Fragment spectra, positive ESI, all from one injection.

{"spectrum_id": "S1", "parent_mz": 209.1033, "z": "1+", "peakList": [[149.0708, 23, "C8H9N2O+"], [175.0502, 18], [175.0863, 33], [192.0765, 100, "C9H10N3O2+"], [193.0798, 11], [193.0966, 56], [209.1033, 9, "C9H13N4O2+ precursor"]]}
Result: C9H13N4O2+; most likely C9H12N4O2 as [M+H]+. No structure assigned. Estimated probability 0.72. Elutes at 0.5 min.
Chance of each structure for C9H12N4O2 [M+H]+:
- 0.41 [3-(carbamoylamino)-4-methylphenyl]urea, Cc1ccc(NC(N)=O)cc1NC(N)=O
- 0.03 [3-(carbamoylamino)-2-methylphenyl]urea, Cc1c(NC(N)=O)cccc1NC(N)=O
- 0.56 something else

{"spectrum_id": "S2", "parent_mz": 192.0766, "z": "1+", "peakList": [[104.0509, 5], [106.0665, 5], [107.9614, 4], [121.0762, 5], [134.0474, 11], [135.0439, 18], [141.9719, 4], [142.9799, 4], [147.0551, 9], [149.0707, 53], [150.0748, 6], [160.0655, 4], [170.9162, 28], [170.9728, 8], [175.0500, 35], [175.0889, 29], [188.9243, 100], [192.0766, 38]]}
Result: Best ion formula, uncertain: C9H10N3O2+. Much of the strong signal is not assigned to this ion. Elutes at 0.5 min.

{"spectrum_id": "S3", "parent_mz": 389.1806, "z": "1+", "peakList": [[83.0504, 7, "C5H7O+"], [110.0727, 5], [111.0441, 15, "C6H7O2+"], [127.0768, 6, "C7H11O2+"], [129.0560, 5, "C6H9O3+"], [136.0773, 8], [149.0231, 85, "C8H5O3+"], [155.0700, 100], [156.0757, 11], [159.0761, 7], [167.0361, 8], [173.0807, 34, "C8H13O4+"], [217.1069, 17, "C10H17O5+"], [225.1007, 5], [261.1375, 4], [345.1593, 5], [389.1797, 44, "C18H29O9+ precursor"]]}
Result: Tentatively 1,4,7,14,17-pentaoxacyclotricosane-8,13,18,23-tetrone, O=C1CCCCC(=O)OCCOC(=O)CCCCC(=O)OCCOCCO1 (C18H28O9, [M+H]+). Estimated probability 0.64. Elutes at 0.5 min.
Chance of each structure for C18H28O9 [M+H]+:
- 0.64 1,4,7,14,17-pentaoxacyclotricosane-8,13,18,23-tetrone, O=C1CCCCC(=O)OCCOC(=O)CCCCC(=O)OCCOCCO1
- 0.36 something else

{"spectrum_id": "S4", "parent_mz": 289.2116, "z": "1+", "peakList": [[84.0458, 5, "C4H6NO+"], [86.0978, 5, "C5H12N+"], [114.0915, 45, "C6H12NO+"], [158.1174, 100, "C8H16NO2+"], [159.0294, 6], [159.1209, 10], [265.8975, 5], [267.8871, 8], [285.8984, 5], [289.2115, 54, "C14H29N2O4+ precursor"]]}
Result: C14H29N2O4+; most likely C14H28N2O4 as [M+H]+. No structure assigned. This scan alone may not settle the call. Estimated probability 0.73. Elutes at 0.5 min.

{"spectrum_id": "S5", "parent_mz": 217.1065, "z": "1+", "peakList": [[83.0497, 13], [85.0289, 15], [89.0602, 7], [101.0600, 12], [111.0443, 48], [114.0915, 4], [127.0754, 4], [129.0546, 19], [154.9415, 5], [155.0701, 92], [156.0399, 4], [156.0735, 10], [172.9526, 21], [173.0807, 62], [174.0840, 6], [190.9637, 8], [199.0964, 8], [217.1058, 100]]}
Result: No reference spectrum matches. Candidate ion formulas, none certain: C10H17O5+, score 0.79. The first would be C10H16O5 as [M+H]+. If C10H17O5+: assigned ions: 199.0964 C10H15O4+, 173.0807 C8H13O4+, 129.0546 C6H9O3+, 127.0754 C7H11O2+, 111.0443 C6H7O2+, 101.0600 C5H9O2+, 89.0602 C4H9O2+, 85.0289 C4H5O2+, 83.0497 C5H7O+. Elutes at 0.5 min.

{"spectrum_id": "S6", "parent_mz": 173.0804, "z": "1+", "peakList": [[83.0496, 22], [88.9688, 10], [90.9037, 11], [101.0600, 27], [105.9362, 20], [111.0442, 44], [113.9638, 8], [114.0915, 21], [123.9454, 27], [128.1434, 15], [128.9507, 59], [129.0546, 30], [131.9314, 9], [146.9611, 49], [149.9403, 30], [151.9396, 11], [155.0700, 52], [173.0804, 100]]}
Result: The ion is C8H13O4+. Possibly formed in the source. Elutes at 0.5 min.

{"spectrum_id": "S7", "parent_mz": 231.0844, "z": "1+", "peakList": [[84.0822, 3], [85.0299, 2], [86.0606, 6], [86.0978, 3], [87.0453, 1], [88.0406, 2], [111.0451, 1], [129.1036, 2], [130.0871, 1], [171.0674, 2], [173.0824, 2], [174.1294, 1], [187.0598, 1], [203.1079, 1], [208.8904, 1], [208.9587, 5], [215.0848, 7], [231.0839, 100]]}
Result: Best ion formula, uncertain: C9H12N4NaO2+. This scan alone may not settle the call. Elutes at 0.5 min.

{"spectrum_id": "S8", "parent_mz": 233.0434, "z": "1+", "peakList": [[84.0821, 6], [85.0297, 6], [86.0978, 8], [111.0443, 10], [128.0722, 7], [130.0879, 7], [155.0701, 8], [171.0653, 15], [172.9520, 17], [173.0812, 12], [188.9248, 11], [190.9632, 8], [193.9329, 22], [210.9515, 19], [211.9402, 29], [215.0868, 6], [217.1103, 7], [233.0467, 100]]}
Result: Reads as inorganic or metal-containing ion. This scan alone may not settle the call. Estimated probability 0.78. Elutes at 0.6 min.

{"spectrum_id": "S9", "parent_mz": 433.2066, "z": "1+", "peakList": [[83.0496, 8, "C5H7O+"], [111.0442, 15, "C6H7O2+"], [127.0754, 5, "C7H11O2+"], [129.0545, 5, "C6H9O3+"], [155.0700, 100], [156.0733, 10], [173.0806, 21, "C8H13O4+"], [217.1067, 15, "C10H17O5+"], [389.1799, 8, "C18H29O9+"], [433.2062, 30, "C20H33O10+ precursor"]]}
Result: Tentatively 1,4,7,14,17,20-hexaoxacyclohexacosane-8,13,21,26-tetrone, O=C1CCCCC(=O)OCCOCCOC(=O)CCCCC(=O)OCCOCCO1 (C20H32O10, [M+H]+). Class: Carboxylic acids and derivatives. Estimated probability 0.67. Elutes at 0.6 min.
Chance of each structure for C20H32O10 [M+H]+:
- 0.67 1,4,7,14,17,20-hexaoxacyclohexacosane-8,13,21,26-tetrone, O=C1CCCCC(=O)OCCOCCOC(=O)CCCCC(=O)OCCOCCO1
- 0.33 something else

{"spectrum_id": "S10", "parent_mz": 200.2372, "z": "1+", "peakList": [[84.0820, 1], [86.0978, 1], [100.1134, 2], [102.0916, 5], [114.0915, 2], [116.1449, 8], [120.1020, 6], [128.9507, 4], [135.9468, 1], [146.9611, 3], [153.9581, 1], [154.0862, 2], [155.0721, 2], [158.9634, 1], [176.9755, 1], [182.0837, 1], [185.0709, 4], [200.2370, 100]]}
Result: The ion is C13H30N+. Elutes at 0.6 min.

{"spectrum_id": "S11", "parent_mz": 289.2125, "z": "1+", "peakList": [[84.0821, 8, "C5H10N+"], [86.0969, 19, "C5H12N+"], [113.0719, 5, "C5H9N2O+"], [114.0915, 49, "C6H12NO+"], [129.1036, 5, "C6H13N2O+"], [158.1175, 100, "C8H16NO2+"], [159.1228, 9], [173.1308, 16], [265.8988, 10], [267.8872, 7], [272.1601, 10], [289.2118, 51, "C14H29N2O4+ precursor"]]}
Result: C14H29N2O4+; most likely C14H28N2O4 as [M+H]+. No structure assigned. This scan alone may not settle the call. Estimated probability 0.73. Elutes at 0.6 min.

{"spectrum_id": "S12", "parent_mz": 245.1858, "z": "1+", "peakList": [[84.0813, 4, "C5H10N+"], [86.0969, 11, "C5H12N+"], [87.0558, 10, "C3H7N2O+"], [110.0238, 5, "C5H4NO2+"], [114.0915, 100, "C6H12NO+"], [115.0949, 6], [132.1019, 5, "C6H14NO2+"], [141.1022, 13, "C7H13N2O+"], [155.0701, 5], [158.1174, 23, "C8H16NO2+"], [166.0862, 20], [187.1075, 10, "C8H15N2O3+"], [200.1396, 4], [212.0916, 20], [215.0888, 5], [229.1183, 7], [245.1857, 59, "C12H25N2O3+ precursor"]]}
Result: C12H25N2O3+; most likely C12H24N2O3 as [M+H]+. No structure assigned. Estimated probability 0.83. Elutes at 0.6 min.

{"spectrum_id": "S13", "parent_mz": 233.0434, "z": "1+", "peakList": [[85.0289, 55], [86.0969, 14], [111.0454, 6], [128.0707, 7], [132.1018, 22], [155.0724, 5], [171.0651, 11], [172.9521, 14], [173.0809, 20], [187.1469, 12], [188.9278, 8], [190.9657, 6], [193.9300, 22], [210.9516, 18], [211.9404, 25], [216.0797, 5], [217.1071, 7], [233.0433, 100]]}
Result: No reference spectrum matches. No formula scored well. Low-mass fragments fit 111.0454 C6H7O2+, 85.0289 C4H5O2+. Elutes at 0.6 min.

{"spectrum_id": "S14", "parent_mz": 302.1960, "z": "1+", "peakList": [[81.0703, 5, "C6H9+"], [84.0812, 4, "C5H10N+"], [102.0917, 100, "C5H12NO+"], [103.0949, 6], [123.1169, 26, "C9H15+"], [202.1071, 9, "C9H16NO4+"], [302.1957, 75, "C15H28NO5+ precursor"]]}
Result: Tentatively CC1(C)CC(OC(=O)CCC(=O)O)CC(C)(C)N1CCO (C15H27NO5, [M+H]+). Estimated probability 0.66. Elutes at 0.7 min.
Chance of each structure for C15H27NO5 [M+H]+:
- 0.66 CC1(C)CC(OC(=O)CCC(=O)O)CC(C)(C)N1CCO
- 0.05 CC1(C)CC(O)CC(C)(C)N1CCOC(=O)CCC(=O)O
- 0.04 CCON1C(C)(C)CC(OC(=O)CCC(=O)O)CC1(C)C
- 0.03 CC(O)N1C(C)(C)CC(OC(=O)CCC(=O)O)CC1(C)C
- 0.22 something else

{"spectrum_id": "S15", "parent_mz": 450.2330, "z": "1+", "peakList": [[83.0503, 5, "C5H7O+"], [111.0455, 10, "C6H7O2+"], [155.0701, 100], [156.0758, 10], [173.0807, 22, "C8H13O4+"], [217.1069, 15, "C10H17O5+"], [389.1792, 10, "C18H29O9+"], [433.2067, 80, "C20H33O10+"], [434.2102, 22]]}
Result: [M+NH4]+ of C20H32O10, probably 1,4,7,14,17,20-hexaoxacyclohexacosane-8,13,21,26-tetrone, O=C1CCCCC(=O)OCCOCCOC(=O)CCCCC(=O)OCCOCCO1. Class: Carboxylic acids and derivatives. Estimated probability 0.74. Elutes at 0.7 min.
Chance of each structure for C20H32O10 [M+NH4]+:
- 0.74 1,4,7,14,17,20-hexaoxacyclohexacosane-8,13,21,26-tetrone, O=C1CCCCC(=O)OCCOCCOC(=O)CCCCC(=O)OCCOCCO1
- 0.26 something else

{"spectrum_id": "S16", "parent_mz": 433.2066, "z": "1+", "peakList": [[83.0496, 7, "C5H7O+"], [111.0442, 15, "C6H7O2+"], [127.0754, 5, "C7H11O2+"], [129.0546, 4, "C6H9O3+"], [155.0701, 100], [156.0734, 10], [173.0807, 20, "C8H13O4+"], [217.1067, 15, "C10H17O5+"], [389.1800, 8, "C18H29O9+"], [433.2063, 35, "C20H33O10+ precursor"]]}
Result: Tentatively 1,4,7,14,17,20-hexaoxacyclohexacosane-8,13,21,26-tetrone, O=C1CCCCC(=O)OCCOCCOC(=O)CCCCC(=O)OCCOCCO1 (C20H32O10, [M+H]+). Class: Carboxylic acids and derivatives. Estimated probability 0.67. Elutes at 0.7 min.
Chance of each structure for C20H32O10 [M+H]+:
- 0.67 1,4,7,14,17,20-hexaoxacyclohexacosane-8,13,21,26-tetrone, O=C1CCCCC(=O)OCCOCCOC(=O)CCCCC(=O)OCCOCCO1
- 0.33 something else

{"spectrum_id": "S17", "parent_mz": 231.0849, "z": "1+", "peakList": [[85.0289, 18, "C4H5O2+"], [86.0605, 4, "C4H8NO+"], [86.0969, 2], [116.1085, 2], [132.1038, 1], [171.0654, 1, "C7H8N4Na+"], [173.0807, 4, "C7H10N4Na+"], [188.0818, 1], [208.9590, 2], [214.0584, 8, "C9H9N3NaO2+"], [215.0646, 1], [231.0848, 100, "C9H12N4NaO2+ precursor"]]}
Result: C9H12N4NaO2+; most likely C9H12N4O2 as [M+Na]+. No structure assigned. This scan alone may not settle the call. Estimated probability 0.71. Elutes at 0.7 min.

{"spectrum_id": "S18", "parent_mz": 209.1032, "z": "1+", "peakList": [[149.0708, 25, "C8H9N2O+"], [175.0500, 11], [175.0863, 11], [192.0765, 100, "C9H10N3O2+"], [193.0795, 12], [193.0971, 13], [209.1032, 4, "C9H13N4O2+ precursor"]]}
Result: C9H13N4O2+; most likely C9H12N4O2 as [M+H]+. No structure assigned. Estimated probability 0.72. Elutes at 0.7 min.
Chance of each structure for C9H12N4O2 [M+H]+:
- 0.41 [3-(carbamoylamino)-4-methylphenyl]urea, Cc1ccc(NC(N)=O)cc1NC(N)=O
- 0.03 [3-(carbamoylamino)-2-methylphenyl]urea, Cc1c(NC(N)=O)cccc1NC(N)=O
- 0.56 something else

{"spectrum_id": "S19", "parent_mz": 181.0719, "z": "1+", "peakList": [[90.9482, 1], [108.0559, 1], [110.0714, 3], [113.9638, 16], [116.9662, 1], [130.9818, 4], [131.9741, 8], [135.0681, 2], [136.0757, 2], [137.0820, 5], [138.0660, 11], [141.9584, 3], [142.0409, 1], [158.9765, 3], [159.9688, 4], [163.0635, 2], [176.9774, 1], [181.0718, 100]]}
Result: The ion is C7H9N4O2+. Elutes at 0.7 min.

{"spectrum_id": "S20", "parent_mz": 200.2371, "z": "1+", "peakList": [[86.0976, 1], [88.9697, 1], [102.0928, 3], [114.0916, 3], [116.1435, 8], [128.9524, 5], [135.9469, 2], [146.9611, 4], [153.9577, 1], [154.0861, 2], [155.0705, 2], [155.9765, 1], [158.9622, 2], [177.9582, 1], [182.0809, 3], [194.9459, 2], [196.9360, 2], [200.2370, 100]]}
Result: The ion is C13H30N+. This scan alone may not settle the call. Elutes at 0.7 min.

{"spectrum_id": "S21", "parent_mz": 389.1798, "z": "1+", "peakList": [[83.0497, 8, "C5H7O+"], [111.0443, 15, "C6H7O2+"], [127.0767, 5, "C7H11O2+"], [129.0565, 5], [149.0233, 87, "C8H5O3+"], [155.0702, 100], [156.0757, 8], [167.0361, 8], [173.0807, 29, "C8H13O4+"], [217.1068, 18, "C10H17O5+"], [345.1561, 6, "C16H25O8+"], [389.1804, 36, "C18H29O9+ precursor"]]}
Result: Tentatively 1,4,7,14,17-pentaoxacyclotricosane-8,13,18,23-tetrone, O=C1CCCCC(=O)OCCOC(=O)CCCCC(=O)OCCOCCO1 (C18H28O9, [M+H]+). Estimated probability 0.65. Elutes at 0.7 min.
Chance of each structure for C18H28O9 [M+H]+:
- 0.65 1,4,7,14,17-pentaoxacyclotricosane-8,13,18,23-tetrone, O=C1CCCCC(=O)OCCOC(=O)CCCCC(=O)OCCOCCO1
- 0.35 something else

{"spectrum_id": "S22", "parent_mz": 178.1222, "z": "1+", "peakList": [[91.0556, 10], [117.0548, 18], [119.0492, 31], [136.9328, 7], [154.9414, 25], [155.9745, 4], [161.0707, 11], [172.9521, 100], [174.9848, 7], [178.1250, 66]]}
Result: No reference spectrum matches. No formula scored well. Precursor loses C3H9N to 119.0492. Low-mass fragments fit 91.0556 C7H7+. Elutes at 0.7 min.

{"spectrum_id": "S23", "parent_mz": 217.1064, "z": "1+", "peakList": [[83.0496, 15, "C5H7O+"], [87.0445, 4, "C4H7O2+"], [89.0601, 8, "C4H9O2+"], [101.0601, 12, "C5H9O2+"], [111.0443, 55, "C6H7O2+"], [114.0918, 5], [127.0753, 6, "C7H11O2+"], [129.0546, 20, "C6H9O3+"], [154.9416, 6], [155.0701, 100], [156.0735, 10], [172.9524, 17], [173.0806, 67, "C8H13O4+"], [174.0840, 5], [190.9633, 7], [194.9434, 12], [199.0966, 9, "C10H15O4+"], [217.1060, 87, "C10H17O5+ precursor"]]}
Result: Tentatively Lactone G (AA-DEG), O=C1CCCCC(=O)OCCOCCO1 (C10H16O5, [M+H]+). Estimated probability 0.62. Elutes at 0.7 min.
Chance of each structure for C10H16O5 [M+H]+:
- 0.62 Lactone G (AA-DEG), O=C1CCCCC(=O)OCCOCCO1
- 0.38 something else

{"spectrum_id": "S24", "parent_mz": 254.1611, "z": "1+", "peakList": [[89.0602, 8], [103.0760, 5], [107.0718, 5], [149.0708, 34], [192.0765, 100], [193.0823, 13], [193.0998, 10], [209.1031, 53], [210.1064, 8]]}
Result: Best ion formula, uncertain: C10H24NO6+. The call may need more than this one scan. Much of the strong signal is not assigned to this ion. Elutes at 0.7 min.

{"spectrum_id": "S25", "parent_mz": 417.1997, "z": "1+", "peakList": [[149.0733, 6], [173.0829, 4, "C9H9N4+"], [192.0798, 100], [193.0800, 11], [209.0851, 4], [209.1068, 60, "C14H13N2+"], [210.1061, 7]]}
Result: Best ion formula, uncertain: C18H25N8O4+. Another ion of the same compound would help confirm this. Estimated probability 0.81. Elutes at 0.7 min.

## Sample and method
Organism or sample type: Homo sapiens
Mass spectrometer: Q Exactive
Study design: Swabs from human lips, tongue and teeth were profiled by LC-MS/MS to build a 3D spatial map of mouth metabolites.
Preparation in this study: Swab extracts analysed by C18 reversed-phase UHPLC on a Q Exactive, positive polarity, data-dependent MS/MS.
Method: C18 RP-UHPLC, Q Exactive, positive mode
Material: mouth swab
Study: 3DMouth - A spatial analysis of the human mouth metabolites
